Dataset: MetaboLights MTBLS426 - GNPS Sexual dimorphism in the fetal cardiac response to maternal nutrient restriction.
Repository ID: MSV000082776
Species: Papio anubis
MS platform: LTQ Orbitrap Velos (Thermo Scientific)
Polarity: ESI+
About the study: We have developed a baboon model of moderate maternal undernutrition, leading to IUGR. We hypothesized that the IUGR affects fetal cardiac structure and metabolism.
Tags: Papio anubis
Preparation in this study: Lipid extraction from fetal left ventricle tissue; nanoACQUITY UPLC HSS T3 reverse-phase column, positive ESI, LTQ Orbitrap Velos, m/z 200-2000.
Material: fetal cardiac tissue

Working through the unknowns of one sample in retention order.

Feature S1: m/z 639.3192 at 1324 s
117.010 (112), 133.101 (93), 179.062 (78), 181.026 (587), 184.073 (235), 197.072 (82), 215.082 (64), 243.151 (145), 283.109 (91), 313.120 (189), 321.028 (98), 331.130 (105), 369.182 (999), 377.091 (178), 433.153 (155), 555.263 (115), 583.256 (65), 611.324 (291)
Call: Ranked ion formulas (unconfirmed): C33H53O8P2+ 0.41. Losses from the precursor: CO to 611.324. Fragments with one fitting formula: 133.101 C10H13+.

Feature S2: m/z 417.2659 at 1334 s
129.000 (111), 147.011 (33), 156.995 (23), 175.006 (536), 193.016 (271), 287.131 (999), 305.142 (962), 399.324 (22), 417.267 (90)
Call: Ranked ion formulas (unconfirmed): C22H41O5S+ 0.36.

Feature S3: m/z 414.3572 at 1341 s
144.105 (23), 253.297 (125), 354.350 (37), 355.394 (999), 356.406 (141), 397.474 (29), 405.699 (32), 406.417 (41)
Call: Best ion formula, uncertain: C24H48NO4+. Some main peaks are unassigned, so the spectrum may be mixed.

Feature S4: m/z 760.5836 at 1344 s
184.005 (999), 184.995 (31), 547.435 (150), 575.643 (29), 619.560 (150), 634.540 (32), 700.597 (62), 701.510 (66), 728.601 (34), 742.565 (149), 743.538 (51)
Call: Best ion formula, uncertain: C42H83NO8P+. Some main peaks are unassigned, so the spectrum may be mixed.

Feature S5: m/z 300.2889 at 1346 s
95.085 (180, C7H11+), 97.101 (41, C7H13+), 109.101 (118, C8H13+), 123.117 (76, C9H15+), 137.133 (30), 239.237 (67, C16H31O+ (C2H7NO lost)), 282.279 (374, C18H36NO+ (H2O lost)), 283.263 (999, C18H35O2+ (NH3 lost)), 300.289 (505, C18H38NO2+ (precursor))
Call: Likely Palmitoylethanolamide, CCCCCCCCCCCCCCCC(=O)NCCO or a close isomer (C18H37NO2, [M+H]+). Class: Organonitrogen compounds. Confidence 0.75.
Candidates for C18H37NO2 [M+H]+, with the chance of each: Palmitoylethanolamide, CCCCCCCCCCCCCCCC(=O)NCCO (0.75); 2-aminoethyl hexadecanoate, CCCCCCCCCCCCCCCC(=O)OCCN (0.04); none of these (0.21)

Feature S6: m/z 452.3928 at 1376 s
97.101 (27), 103.075 (69, C5H11O2+), 133.086 (999), 144.102 (29), 147.101 (34), 151.097 (111, C6H15O4+), 177.112 (189), 195.122 (116, C8H19O5+), 239.149 (879, C10H23O6+), 253.164 (57, C11H25O6+), 280.300 (127), 298.311 (50), 434.303 (24)
Call: Tentatively CCCCCCCCCCCCCCOCCOCCOCCOCCOCCO or a related isomer (C24H50O6, [M+NH4]+). Class: Organooxygen compounds. Confidence 0.55.
Candidates for C24H50O6 [M+NH4]+, with the chance of each: CCCCCCCCCCCCCCOCCOCCOCCOCCOCCO (0.55); none of these (0.45)

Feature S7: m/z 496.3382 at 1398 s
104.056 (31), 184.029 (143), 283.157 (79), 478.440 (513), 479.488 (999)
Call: Best ion formula, uncertain: C24H51NO7P+. Some main peaks are unassigned, so the spectrum may be mixed.

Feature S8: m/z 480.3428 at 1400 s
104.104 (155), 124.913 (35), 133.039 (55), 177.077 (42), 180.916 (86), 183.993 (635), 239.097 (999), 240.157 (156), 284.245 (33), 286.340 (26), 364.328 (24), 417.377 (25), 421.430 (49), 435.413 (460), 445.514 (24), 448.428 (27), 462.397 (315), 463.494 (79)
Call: Best ion formula, uncertain: C24H51NO6P+.

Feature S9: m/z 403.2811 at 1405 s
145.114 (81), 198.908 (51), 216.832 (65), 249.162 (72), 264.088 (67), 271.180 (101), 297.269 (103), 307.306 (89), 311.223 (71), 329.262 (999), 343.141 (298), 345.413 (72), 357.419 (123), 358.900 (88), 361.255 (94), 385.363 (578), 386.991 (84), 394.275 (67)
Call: Composition C23H40NaO4+; not identified further. Another ion of the same compound would help confirm this. Some main peaks are unassigned, so the spectrum may be mixed.

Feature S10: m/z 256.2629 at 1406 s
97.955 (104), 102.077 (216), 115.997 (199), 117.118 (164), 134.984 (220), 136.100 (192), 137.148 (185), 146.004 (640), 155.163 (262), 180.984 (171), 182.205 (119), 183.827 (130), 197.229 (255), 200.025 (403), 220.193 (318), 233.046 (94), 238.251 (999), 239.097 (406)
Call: Best ion formula, uncertain: C16H34NO+. Some main peaks are unassigned, so the spectrum may be mixed.

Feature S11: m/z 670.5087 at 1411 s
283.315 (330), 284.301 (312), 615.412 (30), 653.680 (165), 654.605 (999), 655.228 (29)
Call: Best ion formula, uncertain: C34H72NO11+. This scan alone may not settle the call. Some main peaks are unassigned, so the spectrum may be mixed.

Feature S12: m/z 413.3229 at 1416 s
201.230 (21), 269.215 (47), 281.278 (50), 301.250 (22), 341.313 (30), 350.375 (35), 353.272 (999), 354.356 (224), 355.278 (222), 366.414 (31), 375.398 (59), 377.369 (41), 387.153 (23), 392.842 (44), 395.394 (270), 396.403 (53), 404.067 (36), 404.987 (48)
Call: Composition C22H46NaO5+; not identified further. Another ion of the same compound would help confirm this. Some main peaks are unassigned, so the spectrum may be mixed.

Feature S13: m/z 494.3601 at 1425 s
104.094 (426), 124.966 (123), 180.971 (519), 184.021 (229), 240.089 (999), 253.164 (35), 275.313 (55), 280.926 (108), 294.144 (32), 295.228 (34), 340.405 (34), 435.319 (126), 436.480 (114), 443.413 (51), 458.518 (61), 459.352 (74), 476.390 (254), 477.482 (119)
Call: Composition C25H53NO6P+; not identified further. This scan alone may not settle the call.

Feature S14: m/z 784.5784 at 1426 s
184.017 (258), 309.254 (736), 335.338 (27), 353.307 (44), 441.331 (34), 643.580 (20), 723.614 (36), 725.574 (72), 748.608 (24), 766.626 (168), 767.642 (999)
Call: Best ion formula, uncertain: C44H83NO8P+. This scan alone may not settle the call. Some main peaks are unassigned, so the spectrum may be mixed.

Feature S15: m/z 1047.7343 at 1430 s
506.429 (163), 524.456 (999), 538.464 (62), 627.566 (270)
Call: Composition C52H109N2O14P2+; not identified further. This scan alone may not settle the call. Some main peaks are unassigned, so the spectrum may be mixed.

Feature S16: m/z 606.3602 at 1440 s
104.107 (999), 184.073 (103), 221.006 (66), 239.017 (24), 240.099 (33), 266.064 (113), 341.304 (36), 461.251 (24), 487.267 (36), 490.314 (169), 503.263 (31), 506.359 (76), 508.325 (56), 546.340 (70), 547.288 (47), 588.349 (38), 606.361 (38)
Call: Ranked ion formulas (unconfirmed): C31H53NNaO9+ 0.48. Fragments with one fitting formula: 104.107 C5H14NO+. Possible markers: 104.107 (choline).

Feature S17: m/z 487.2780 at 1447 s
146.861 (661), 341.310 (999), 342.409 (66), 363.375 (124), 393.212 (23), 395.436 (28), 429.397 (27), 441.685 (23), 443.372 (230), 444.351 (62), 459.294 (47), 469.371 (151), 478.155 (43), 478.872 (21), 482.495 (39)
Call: Best ion formula, uncertain: C23H45NaO7P+. This scan alone may not settle the call. Some main peaks are unassigned, so the spectrum may be mixed.

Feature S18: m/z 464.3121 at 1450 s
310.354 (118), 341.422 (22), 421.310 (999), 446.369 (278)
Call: Composition C23H47NO6P+; not identified further. This scan alone may not settle the call.

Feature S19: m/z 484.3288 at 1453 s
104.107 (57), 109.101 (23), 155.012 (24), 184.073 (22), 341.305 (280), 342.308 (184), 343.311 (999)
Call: Losses from the precursor: C2H8NO4P to 343.311. Fragments with one fitting formula: 104.107 C5H14NO+.

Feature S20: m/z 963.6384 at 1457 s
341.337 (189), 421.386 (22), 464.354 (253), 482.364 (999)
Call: A weak lead: LPE 18:0, C23H48NO7P, [2M+H]+. Another ion of the same compound would help confirm this. Confidence 0.66.

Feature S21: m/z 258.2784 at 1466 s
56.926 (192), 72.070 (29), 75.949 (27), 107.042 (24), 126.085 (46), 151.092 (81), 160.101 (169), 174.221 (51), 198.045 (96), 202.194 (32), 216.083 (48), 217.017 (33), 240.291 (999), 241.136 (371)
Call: Best ion formula, uncertain: C16H36NO+. Some main peaks are unassigned, so the spectrum may be mixed.

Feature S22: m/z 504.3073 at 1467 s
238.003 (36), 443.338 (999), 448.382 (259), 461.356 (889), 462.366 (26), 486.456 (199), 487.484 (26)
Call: Composition C23H48NNaO7P+; not identified further. This scan alone may not settle the call. Some main peaks are unassigned, so the spectrum may be mixed.

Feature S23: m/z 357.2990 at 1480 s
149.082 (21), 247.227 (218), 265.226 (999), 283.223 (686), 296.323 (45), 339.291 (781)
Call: Composition C21H41O4+; not identified further. This scan alone may not settle the call. Some main peaks are unassigned, so the spectrum may be mixed.

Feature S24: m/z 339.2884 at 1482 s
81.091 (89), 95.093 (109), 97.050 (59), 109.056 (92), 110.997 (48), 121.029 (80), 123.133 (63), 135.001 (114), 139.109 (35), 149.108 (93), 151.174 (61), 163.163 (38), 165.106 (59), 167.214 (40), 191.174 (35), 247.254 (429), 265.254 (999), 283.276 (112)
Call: Best ion formula, uncertain: C21H39O3+. This scan alone may not settle the call.

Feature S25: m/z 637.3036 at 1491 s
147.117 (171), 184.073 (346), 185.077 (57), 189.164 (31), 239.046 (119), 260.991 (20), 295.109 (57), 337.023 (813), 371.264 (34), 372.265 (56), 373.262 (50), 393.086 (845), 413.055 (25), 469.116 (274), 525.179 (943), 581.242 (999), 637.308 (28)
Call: Losses from the precursor: C4H8 to 581.242. Fragments with one fitting formula: 147.117 C11H15+.
